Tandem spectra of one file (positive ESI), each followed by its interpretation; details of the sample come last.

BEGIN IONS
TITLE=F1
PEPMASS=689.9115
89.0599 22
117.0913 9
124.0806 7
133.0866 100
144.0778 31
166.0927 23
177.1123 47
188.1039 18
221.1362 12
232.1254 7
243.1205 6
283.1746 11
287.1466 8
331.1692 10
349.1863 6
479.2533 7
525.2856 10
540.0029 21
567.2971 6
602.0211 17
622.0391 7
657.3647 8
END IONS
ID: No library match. No formula scored well. Fragments with one fitting formula: 133.0866 C6H13O3+, 117.0913 C6H13O2+, 89.0599 C4H9O2+. Often a marker: 133.0866 (polyethylene glycol unit), 89.0599 (polyethylene glycol unit); isomers are possible. tR 3.0 min.

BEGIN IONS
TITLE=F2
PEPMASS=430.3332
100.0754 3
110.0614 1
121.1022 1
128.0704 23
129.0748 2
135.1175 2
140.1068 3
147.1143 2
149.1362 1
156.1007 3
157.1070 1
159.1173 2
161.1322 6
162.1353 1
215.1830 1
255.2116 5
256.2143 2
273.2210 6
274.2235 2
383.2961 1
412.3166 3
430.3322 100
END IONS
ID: Likely formula C27H43NO3 ([M+H]+, ion C27H44NO3+). Likely class: Steroids and steroid derivatives. tR 3.0 min.
Annotated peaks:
- 100.0754 = C5H10NO+
- 128.0704 = C6H10NO2+
- 135.1175 = C10H15+
- 140.1068 = C8H14NO+
- 159.1173 = C12H15+
- 161.1322 = C12H17+
- 255.2116 = C19H27+
- 273.2210 = C19H29O+
- 383.2961 = C26H39O2+ (CH5NO lost)
- 430.3322 = precursor

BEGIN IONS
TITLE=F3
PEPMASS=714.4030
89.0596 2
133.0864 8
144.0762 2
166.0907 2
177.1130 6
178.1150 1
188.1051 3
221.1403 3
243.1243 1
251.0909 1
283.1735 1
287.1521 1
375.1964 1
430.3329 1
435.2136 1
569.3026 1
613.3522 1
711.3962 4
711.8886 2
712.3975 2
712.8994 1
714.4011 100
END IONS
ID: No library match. No formula scored well. Fragments with one fitting formula: 144.0762 C5H10N3O2+, 133.0864 C6H13O3+, 89.0596 C4H9O2+. Often a marker: 133.0864 (polyethylene glycol unit), 89.0596 (polyethylene glycol unit); isomers are possible. tR 3.0 min.

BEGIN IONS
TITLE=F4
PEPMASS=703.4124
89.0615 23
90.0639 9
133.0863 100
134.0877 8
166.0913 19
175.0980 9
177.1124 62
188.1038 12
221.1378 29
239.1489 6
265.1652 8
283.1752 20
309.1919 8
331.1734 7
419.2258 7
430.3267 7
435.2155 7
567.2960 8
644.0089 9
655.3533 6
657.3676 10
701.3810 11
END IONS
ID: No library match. No formula scored well. Fragments with one fitting formula: 133.0863 C6H13O3+. Often a marker: 133.0863 (polyethylene glycol unit); isomers are possible. tR 3.0 min.

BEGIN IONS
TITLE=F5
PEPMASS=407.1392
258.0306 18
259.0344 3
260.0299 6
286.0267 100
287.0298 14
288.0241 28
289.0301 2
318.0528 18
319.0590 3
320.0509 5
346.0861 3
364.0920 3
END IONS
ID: C20H23ClN2O5, seen as [M+H]+; assigned to Amlodipine metabolite M9, CCOC(=O)c1c(COCCN)nc(C)c(C(=O)OC)c1-c1ccccc1Cl. Some main peaks are unassigned, so the spectrum may be mixed. tR 3.1 min.

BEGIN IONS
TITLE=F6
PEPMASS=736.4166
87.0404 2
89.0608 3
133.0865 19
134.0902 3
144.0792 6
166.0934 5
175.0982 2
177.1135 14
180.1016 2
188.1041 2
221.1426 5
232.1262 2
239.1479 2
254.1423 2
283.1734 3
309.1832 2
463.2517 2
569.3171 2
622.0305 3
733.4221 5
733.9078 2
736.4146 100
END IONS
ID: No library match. No formula scored well. Fragments with one fitting formula: 133.0865 C6H13O3+. Often a marker: 133.0865 (polyethylene glycol unit); isomers are possible. tR 3.1 min.

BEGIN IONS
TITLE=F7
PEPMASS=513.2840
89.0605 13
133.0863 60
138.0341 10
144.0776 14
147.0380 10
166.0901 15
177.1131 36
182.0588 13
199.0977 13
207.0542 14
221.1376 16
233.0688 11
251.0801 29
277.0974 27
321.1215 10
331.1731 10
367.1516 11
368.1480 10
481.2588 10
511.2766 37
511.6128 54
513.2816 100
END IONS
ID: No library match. No formula scored well. Precursor loses CH4O to 481.2588. Fragments with one fitting formula: 133.0863 C6H13O3+, 89.0605 C4H9O2+. Often a marker: 133.0863 (polyethylene glycol unit), 89.0605 (polyethylene glycol unit); isomers are possible. tR 3.1 min.

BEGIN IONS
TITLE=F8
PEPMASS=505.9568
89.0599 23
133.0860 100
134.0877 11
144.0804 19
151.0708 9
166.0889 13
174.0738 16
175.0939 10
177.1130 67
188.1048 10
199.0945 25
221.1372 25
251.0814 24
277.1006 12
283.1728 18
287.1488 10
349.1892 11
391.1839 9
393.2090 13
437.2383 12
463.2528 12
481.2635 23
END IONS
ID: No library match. No formula scored well. Fragments with one fitting formula: 144.0804 C10H10N+, 89.0599 C4H9O2+. Often a marker: 89.0599 (polyethylene glycol unit); isomers are possible. tR 3.1 min.

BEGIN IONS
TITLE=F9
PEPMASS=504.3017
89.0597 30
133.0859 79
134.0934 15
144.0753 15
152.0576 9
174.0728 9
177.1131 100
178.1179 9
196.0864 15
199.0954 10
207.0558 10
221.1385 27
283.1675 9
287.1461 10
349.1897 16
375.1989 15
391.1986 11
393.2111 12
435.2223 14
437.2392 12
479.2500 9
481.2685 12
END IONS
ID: Likely formula C21H42O12 ([M+NH4]+, ion C21H46NO12+). A better scan would help confirm this. tR 3.1 min.
Annotated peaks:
- 89.0597 = C4H9O2+
- 133.0859 = C6H13O3+
- 177.1131 = C8H17O4+
- 221.1385 = C10H21O5+
- 391.1986 = C18H31O9+
- 393.2111 = C18H33O9+
- 437.2392 = C20H37O10+ (CH9NO2 lost)
Chance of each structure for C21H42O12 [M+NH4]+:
- COC(=O)COCCOCCOCCOCCOCCOCCOCCOCCOCCO: 0.23
- O=C(O)CCOCCOCCOCCOCCOCCOCCOCCOCCOCCO: 0.19
- something else: 0.58

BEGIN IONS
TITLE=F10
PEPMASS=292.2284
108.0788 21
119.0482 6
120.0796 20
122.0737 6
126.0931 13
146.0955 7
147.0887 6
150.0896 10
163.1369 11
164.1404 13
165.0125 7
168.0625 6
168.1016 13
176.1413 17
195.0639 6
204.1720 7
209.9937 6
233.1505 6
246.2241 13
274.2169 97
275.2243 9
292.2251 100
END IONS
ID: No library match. Candidate ion formulas, none certain: C18H30NO2+ (score 0.52, explains 24%). If right, neutral C18H29NO2, [M+H]+. Assuming C18H30NO2+: assigned ions: 274.2169 C18H28NO+, 168.1016 C9H14NO2+. Precursor loses H2O to 274.2169. tR 3.2 min.

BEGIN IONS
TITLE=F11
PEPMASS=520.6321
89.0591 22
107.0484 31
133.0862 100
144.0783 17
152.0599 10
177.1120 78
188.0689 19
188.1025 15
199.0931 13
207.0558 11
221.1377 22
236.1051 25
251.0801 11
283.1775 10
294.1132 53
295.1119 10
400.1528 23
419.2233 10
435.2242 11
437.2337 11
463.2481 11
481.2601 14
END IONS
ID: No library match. No formula scored well. Fragments with one fitting formula: 133.0862 C6H13O3+, 89.0591 C4H9O2+. Often a marker: 133.0862 (polyethylene glycol unit), 89.0591 (polyethylene glycol unit); isomers are possible. tR 3.2 min.

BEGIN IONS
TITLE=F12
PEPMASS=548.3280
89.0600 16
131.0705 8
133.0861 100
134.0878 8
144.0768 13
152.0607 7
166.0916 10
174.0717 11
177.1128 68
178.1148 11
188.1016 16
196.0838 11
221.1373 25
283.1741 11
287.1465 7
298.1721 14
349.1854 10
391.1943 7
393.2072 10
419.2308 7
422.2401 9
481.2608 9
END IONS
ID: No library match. No formula scored well. Fragments with one fitting formula: 144.0768 C5H10N3O2+, 133.0861 C6H13O3+, 131.0705 C6H11O3+, 89.0600 C4H9O2+. Often a marker: 133.0861 (polyethylene glycol unit), 89.0600 (polyethylene glycol unit); isomers are possible. tR 3.3 min.

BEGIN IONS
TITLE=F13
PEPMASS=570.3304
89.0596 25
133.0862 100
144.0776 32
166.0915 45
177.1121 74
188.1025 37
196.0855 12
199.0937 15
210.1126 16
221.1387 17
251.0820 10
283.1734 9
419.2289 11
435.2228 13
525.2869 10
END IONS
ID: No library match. No formula scored well. Fragments with one fitting formula: 133.0862 C6H13O3+, 89.0596 C4H9O2+. Often a marker: 133.0862 (polyethylene glycol unit), 89.0596 (polyethylene glycol unit); isomers are possible. tR 3.3 min.

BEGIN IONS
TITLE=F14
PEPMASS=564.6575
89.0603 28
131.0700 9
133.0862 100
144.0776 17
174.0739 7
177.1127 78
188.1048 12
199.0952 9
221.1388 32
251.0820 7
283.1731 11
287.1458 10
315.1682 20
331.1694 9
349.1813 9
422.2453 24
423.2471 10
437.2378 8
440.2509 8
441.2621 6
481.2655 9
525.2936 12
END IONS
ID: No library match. No formula scored well. Fragments with one fitting formula: 133.0862 C6H13O3+, 89.0603 C4H9O2+. Often a marker: 133.0862 (polyethylene glycol unit), 89.0603 (polyethylene glycol unit); isomers are possible. tR 3.3 min.

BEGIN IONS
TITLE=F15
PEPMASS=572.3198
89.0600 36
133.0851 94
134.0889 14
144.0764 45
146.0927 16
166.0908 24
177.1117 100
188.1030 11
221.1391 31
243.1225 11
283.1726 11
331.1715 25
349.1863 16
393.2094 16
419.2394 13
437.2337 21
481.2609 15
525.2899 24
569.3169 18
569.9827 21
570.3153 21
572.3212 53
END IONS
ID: Ion formula probably C30H47NNaO8+. This ion alone may not settle the call. tR 3.3 min.

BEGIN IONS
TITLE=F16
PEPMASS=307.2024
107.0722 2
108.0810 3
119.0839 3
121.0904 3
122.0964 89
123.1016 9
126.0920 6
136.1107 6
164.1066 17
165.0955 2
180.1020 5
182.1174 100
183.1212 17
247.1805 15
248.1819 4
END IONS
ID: Ion formula probably C17H27N2O3+. tR 3.3 min.
Annotated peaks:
- 122.0964 = C8H12N+
- 126.0920 = C7H12NO+
- 164.1066 = C10H14NO+
- 180.1020 = C10H14NO2+
- 182.1174 = C10H16NO2+
- 247.1805 = C15H23N2O+ (C2H4O2 lost)

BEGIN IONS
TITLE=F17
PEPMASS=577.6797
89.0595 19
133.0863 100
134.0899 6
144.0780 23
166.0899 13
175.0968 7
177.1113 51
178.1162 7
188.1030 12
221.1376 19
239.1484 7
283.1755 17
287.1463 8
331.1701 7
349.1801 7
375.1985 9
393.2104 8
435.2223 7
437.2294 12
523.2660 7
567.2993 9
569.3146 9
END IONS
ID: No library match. No formula scored well. Fragments with one fitting formula: 133.0863 C6H13O3+, 89.0595 C4H9O2+. Often a marker: 133.0863 (polyethylene glycol unit), 89.0595 (polyethylene glycol unit); isomers are possible. tR 3.3 min.

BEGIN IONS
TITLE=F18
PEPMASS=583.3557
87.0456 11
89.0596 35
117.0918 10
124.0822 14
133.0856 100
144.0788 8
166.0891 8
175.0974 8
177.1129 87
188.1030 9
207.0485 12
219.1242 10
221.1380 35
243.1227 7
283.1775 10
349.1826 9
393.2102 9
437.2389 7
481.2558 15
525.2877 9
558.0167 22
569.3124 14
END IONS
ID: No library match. No formula scored well. Fragments with one fitting formula: 117.0918 C6H13O2+, 89.0596 C4H9O2+. Often a marker: 89.0596 (polyethylene glycol unit); isomers are possible. tR 3.3 min.

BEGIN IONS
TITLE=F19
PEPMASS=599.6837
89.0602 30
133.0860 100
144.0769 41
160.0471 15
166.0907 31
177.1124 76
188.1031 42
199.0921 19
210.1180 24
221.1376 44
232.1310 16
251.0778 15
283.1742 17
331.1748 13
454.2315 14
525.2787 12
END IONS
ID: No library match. No formula scored well. Fragments with one fitting formula: 144.0769 C5H10N3O2+, 89.0602 C4H9O2+. Often a marker: 89.0602 (polyethylene glycol unit); isomers are possible. tR 3.4 min.

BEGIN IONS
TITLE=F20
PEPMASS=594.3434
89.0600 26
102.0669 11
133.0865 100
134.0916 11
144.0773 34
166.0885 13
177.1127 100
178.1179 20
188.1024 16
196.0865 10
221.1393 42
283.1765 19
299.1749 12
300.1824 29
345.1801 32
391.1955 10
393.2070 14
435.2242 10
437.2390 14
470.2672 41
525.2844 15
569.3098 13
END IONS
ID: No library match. No formula scored well. Fragments with one fitting formula: 133.0865 C6H13O3+, 89.0600 C4H9O2+. Often a marker: 133.0865 (polyethylene glycol unit), 89.0600 (polyethylene glycol unit); isomers are possible. tR 3.4 min.

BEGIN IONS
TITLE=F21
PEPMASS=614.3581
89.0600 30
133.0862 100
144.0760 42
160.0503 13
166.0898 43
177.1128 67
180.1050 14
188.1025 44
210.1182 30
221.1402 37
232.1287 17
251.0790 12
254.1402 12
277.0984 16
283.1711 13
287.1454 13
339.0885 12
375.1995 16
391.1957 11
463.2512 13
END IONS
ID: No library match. No formula scored well. Fragments with one fitting formula: 144.0760 C5H10N3O2+, 133.0862 C6H13O3+, 89.0600 C4H9O2+. Often a marker: 133.0862 (polyethylene glycol unit), 89.0600 (polyethylene glycol unit); isomers are possible. tR 3.4 min.

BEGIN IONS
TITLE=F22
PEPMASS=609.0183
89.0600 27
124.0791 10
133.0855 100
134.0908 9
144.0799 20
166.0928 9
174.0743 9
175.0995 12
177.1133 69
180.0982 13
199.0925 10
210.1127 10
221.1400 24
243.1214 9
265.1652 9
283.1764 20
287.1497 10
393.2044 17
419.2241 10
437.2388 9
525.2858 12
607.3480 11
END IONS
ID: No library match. No formula scored well. Fragments with one fitting formula: 89.0600 C4H9O2+. Often a marker: 89.0600 (polyethylene glycol unit); isomers are possible. tR 3.4 min.

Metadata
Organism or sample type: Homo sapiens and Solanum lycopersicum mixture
Acquired on: maXis
Material: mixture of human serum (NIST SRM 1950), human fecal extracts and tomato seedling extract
Serum percent: 0
Extract: 70/30 methanol/water, SPE Oasis HLB
Dataset: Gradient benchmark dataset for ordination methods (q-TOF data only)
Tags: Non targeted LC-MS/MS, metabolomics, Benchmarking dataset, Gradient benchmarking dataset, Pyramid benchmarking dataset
